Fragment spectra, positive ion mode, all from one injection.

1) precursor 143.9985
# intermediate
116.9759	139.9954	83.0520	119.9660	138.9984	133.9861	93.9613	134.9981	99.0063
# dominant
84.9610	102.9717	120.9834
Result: Reads as inorganic or metal-containing ion. Observed at 9.2 min.

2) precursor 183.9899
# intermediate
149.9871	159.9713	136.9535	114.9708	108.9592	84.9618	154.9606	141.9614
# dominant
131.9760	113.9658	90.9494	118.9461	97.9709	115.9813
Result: Reads as inorganic or metal-containing ion. This scan alone may not settle the call. Observed at 9.3 min.

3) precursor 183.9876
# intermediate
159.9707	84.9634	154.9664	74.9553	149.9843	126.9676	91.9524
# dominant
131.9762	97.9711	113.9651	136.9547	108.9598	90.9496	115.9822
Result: Reads as inorganic or metal-containing ion. Observed at 9.3 min.

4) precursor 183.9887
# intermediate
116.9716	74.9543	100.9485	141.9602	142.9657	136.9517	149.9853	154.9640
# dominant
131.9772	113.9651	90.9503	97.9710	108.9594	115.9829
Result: Reads as inorganic or metal-containing ion. Observed at 9.4 min.

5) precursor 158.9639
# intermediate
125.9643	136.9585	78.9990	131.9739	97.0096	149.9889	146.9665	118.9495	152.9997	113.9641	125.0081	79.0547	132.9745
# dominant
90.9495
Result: Reads as inorganic or metal-containing ion. This scan alone may not settle the call. Observed at 9.4 min.

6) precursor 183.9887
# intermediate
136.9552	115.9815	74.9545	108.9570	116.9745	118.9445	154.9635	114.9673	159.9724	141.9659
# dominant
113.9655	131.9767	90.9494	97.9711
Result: Reads as inorganic or metal-containing ion. Observed at 9.4 min.

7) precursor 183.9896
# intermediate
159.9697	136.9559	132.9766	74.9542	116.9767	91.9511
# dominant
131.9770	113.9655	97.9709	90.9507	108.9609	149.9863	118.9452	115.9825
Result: Reads as inorganic or metal-containing ion. Observed at 9.4 min.

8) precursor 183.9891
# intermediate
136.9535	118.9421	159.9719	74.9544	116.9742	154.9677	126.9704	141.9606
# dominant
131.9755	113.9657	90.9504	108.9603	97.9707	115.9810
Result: Reads as inorganic or metal-containing ion. Observed at 9.4 min.

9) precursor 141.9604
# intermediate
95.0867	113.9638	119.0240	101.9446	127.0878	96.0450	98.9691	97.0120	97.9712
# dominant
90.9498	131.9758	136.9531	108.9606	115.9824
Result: Reads as inorganic or metal-containing ion. Observed at 9.4 min.

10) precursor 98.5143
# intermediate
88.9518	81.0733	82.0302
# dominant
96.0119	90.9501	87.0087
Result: No confident formula. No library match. Observed at 9.5 min.

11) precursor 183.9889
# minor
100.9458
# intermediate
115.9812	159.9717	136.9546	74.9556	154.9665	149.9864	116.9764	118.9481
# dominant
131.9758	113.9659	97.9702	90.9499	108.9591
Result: Reads as inorganic or metal-containing ion. Observed at 9.5 min.

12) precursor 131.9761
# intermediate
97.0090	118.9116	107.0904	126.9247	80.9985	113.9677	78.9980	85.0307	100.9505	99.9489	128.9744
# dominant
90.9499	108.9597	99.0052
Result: Reads as inorganic or metal-containing ion. This scan alone may not settle the call. Observed at 9.6 min.

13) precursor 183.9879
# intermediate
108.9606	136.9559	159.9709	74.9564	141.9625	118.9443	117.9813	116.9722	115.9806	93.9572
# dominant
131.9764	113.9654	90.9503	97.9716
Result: Reads as inorganic or metal-containing ion. Observed at 9.6 min.

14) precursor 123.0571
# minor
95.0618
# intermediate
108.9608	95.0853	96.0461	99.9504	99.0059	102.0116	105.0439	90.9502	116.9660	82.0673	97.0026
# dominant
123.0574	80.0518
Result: Losses from the precursor: HCN to 96.0461, HNCO to 80.0518. By mass alone: 96.0461 C5H6NO+, 95.0618 C5H7N2+. No confident formula. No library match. Observed at 9.6 min.

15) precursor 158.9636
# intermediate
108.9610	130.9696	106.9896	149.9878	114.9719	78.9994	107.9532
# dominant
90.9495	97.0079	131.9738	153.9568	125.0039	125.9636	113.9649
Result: Reads as inorganic or metal-containing ion. Observed at 9.6 min.

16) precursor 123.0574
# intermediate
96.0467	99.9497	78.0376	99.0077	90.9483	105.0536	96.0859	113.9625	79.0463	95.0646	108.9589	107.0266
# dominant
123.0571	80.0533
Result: Losses from the precursor: HCN to 96.0467. No confident formula. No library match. Observed at 9.6 min.

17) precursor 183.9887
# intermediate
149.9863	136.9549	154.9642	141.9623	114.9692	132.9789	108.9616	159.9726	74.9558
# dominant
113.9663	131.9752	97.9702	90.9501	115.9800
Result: Reads as inorganic or metal-containing ion. Observed at 9.6 min.

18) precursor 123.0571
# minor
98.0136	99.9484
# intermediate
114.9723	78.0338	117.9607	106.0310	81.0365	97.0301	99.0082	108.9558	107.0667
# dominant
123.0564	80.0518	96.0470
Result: Losses from the precursor: NH3 to 106.0310, HCN to 96.0470, HNCO to 80.0518. No confident formula. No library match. Observed at 9.6 min.

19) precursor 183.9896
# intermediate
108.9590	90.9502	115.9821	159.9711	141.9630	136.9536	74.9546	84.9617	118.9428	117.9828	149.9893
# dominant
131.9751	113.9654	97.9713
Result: Reads as inorganic or metal-containing ion. Observed at 9.7 min.

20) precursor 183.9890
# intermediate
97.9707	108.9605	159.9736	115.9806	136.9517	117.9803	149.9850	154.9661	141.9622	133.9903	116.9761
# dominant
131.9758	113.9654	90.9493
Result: Reads as inorganic or metal-containing ion. Observed at 9.7 min.

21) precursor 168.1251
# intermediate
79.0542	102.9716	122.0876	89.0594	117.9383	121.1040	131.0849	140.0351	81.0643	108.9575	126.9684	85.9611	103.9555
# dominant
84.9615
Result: Reads as inorganic or metal-containing ion. This scan alone may not settle the call. Observed at 9.7 min.

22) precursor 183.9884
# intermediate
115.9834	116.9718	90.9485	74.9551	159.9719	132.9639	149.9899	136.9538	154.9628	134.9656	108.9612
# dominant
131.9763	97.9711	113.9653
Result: Reads as inorganic or metal-containing ion. Observed at 9.7 min.

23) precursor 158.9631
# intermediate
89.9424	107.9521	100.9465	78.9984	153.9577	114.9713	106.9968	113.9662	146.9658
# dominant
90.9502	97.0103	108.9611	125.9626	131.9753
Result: Reads as inorganic or metal-containing ion. Observed at 9.8 min.

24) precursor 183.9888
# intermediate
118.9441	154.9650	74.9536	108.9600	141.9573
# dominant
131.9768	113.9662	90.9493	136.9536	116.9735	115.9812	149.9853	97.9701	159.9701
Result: Reads as inorganic or metal-containing ion. Observed at 9.8 min.

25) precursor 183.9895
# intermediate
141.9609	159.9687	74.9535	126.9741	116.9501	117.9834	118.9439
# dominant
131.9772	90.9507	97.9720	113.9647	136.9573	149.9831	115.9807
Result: Reads as inorganic or metal-containing ion. Observed at 9.9 min.

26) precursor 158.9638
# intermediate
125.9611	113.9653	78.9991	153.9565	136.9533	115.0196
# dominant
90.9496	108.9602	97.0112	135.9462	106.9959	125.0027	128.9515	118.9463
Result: Reads as inorganic or metal-containing ion. Observed at 9.9 min.

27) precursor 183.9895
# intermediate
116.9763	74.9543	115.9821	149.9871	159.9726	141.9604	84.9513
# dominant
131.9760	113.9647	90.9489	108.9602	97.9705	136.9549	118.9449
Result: Reads as inorganic or metal-containing ion. Observed at 9.9 min.

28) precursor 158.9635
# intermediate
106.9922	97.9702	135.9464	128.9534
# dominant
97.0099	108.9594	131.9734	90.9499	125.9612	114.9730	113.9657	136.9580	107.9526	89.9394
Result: Reads as inorganic or metal-containing ion. Observed at 9.9 min.

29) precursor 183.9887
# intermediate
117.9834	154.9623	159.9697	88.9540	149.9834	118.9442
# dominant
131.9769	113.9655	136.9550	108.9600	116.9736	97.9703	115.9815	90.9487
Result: Reads as inorganic or metal-containing ion. Observed at 9.9 min.

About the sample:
The study covers: Mus musculus, Trypanosoma cruzi
Acquired on: maXis
Preparation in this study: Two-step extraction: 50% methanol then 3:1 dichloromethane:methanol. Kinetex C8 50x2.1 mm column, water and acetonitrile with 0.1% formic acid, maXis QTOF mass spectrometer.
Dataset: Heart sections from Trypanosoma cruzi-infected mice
